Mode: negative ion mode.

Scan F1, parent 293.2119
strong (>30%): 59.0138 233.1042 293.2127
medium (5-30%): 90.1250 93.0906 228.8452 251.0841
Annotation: Best ion formula, uncertain: C18H29O3-. A better scan would help confirm this. The spectrum may be mixed. Elutes at 1.5 min. Energy setting: 30.

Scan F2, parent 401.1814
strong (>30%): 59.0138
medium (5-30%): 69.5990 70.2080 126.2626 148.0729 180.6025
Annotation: The ion is C19H29O9-. A better scan would help confirm this. The spectrum may be mixed. Elutes at 1.4 min. Energy setting: 30.

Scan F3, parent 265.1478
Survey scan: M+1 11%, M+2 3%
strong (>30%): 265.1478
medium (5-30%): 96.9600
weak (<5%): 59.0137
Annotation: [M-H]- of C12H26O4S; probably Dodecyl sulfate, CCCCCCCCCCCCOS(=O)(=O)O or a near isomer. Likely class: Organic sulfuric acids and derivatives. Elutes at 1.5 min. Energy setting: 30.
Possible structures for C12H26O4S [M-H]- (probability): 0.80 Dodecyl sulfate, CCCCCCCCCCCCOS(=O)(=O)O; 0.20 something else
Assigned peaks: 59.0137 C2H3O2-; 96.9600 HO4S-; 265.1478 precursor

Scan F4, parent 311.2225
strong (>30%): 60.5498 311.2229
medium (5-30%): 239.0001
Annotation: Best ion formula, uncertain: C18H31O4-. A better scan would help confirm this. The spectrum may be mixed. Elutes at 1.5 min. Energy setting: 30.

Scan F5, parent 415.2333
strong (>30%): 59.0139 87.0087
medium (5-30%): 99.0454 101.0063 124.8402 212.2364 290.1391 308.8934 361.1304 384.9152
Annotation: The ion is C21H35O8-. A better scan would help confirm this. The spectrum may be mixed. Elutes at 1.5 min. Energy setting: 30.
Assigned peaks: 59.0139 C2H3O2-; 87.0087 C3H3O3-; 99.0454 C5H7O2-

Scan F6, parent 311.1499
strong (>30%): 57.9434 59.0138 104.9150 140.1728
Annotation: Best ion formula, uncertain: C16H23O6-. Another ion of the same compound would help confirm this. The spectrum may be mixed. Elutes at 1.4 min. Energy setting: 30.

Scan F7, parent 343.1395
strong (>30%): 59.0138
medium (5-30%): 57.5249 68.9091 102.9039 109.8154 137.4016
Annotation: Best ion formula, uncertain: C16H23O8-. Much of the strong signal is not assigned to this ion. The spectrum may be mixed. Elutes at 1.4 min. Energy setting: 30.

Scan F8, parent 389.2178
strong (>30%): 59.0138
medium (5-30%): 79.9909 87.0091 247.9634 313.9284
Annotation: Best ion formula, uncertain: C19H33O8-. The spectrum may be mixed. Elutes at 1.5 min. Energy setting: 30.
Assigned peaks: 59.0138 C2H3O2-; 79.9909 C4O2-•; 87.0091 C3H3O3-

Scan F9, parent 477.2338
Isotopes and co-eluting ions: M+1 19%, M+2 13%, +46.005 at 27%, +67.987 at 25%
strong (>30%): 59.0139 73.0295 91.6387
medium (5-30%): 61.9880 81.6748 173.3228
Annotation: Best ion formula, uncertain: C22H37O11-. Elutes at 1.5 min. Energy setting: 30.
Assigned peaks: 59.0139 C2H3O2-; 73.0295 C3H5O2-

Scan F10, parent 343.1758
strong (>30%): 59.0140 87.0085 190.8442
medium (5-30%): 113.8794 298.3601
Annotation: Best ion formula, uncertain: C17H27O7-. The spectrum may be mixed. Elutes at 1.5 min. Energy setting: 30.
Assigned peaks: 59.0140 C2H3O2-; 87.0085 C3H3O3-

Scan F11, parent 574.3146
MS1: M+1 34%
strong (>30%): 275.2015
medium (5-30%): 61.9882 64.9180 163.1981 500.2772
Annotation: Best ion formula, uncertain: C28H49NO9P-. Elutes at 1.5 min. Energy setting: 30.
Assigned peaks: 275.2015 C18H27O2-; 500.2772 C25H43NO7P- loss of C3H6O2

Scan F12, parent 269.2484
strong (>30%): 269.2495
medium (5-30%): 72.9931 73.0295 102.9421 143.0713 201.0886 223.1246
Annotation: Best ion formula, uncertain: C17H33O2-. A better scan would help confirm this. The spectrum may be mixed. Elutes at 1.5 min. Energy setting: 30.

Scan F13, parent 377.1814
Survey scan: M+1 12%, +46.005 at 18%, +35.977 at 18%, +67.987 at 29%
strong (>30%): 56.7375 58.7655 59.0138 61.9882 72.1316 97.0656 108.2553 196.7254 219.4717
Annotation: Best ion formula, uncertain: C17H29O9-. A better scan would help confirm this. Much of the strong signal is not assigned to this ion. Elutes at 1.5 min. Energy setting: 30.

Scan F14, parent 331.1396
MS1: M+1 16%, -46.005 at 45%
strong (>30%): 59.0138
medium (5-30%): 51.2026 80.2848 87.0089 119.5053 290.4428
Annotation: The ion is C15H23O8-. Elutes at 1.5 min. Energy setting: 30.
Assigned peaks: 59.0138 C2H3O2-; 87.0089 C3H3O3-

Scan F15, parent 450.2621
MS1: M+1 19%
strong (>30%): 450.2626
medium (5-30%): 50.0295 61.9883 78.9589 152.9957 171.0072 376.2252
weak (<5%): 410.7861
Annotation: Best ion formula, uncertain: C21H41NO7P-. Elutes at 1.5 min. Energy setting: 30.
Assigned peaks: 78.9589 O3P-; 152.9957 C3H6O5P-; 171.0072 C3H8O6P-; 376.2252 C18H35NO5P- loss of C3H6O2; 450.2626 precursor

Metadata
Organism: Caenorhabditis elegans
Acquired on: Thermo Orbitrap ID-X Tribrid
Method: negative mode lipidomics, C18
Genotype: wild type
Medium: NGM plates with OP50, 51 mM NaCl
Time: day 1 adult
Material: whole worms (day 1 adults)
Run details: sample source: C.Elegans tissue
Project: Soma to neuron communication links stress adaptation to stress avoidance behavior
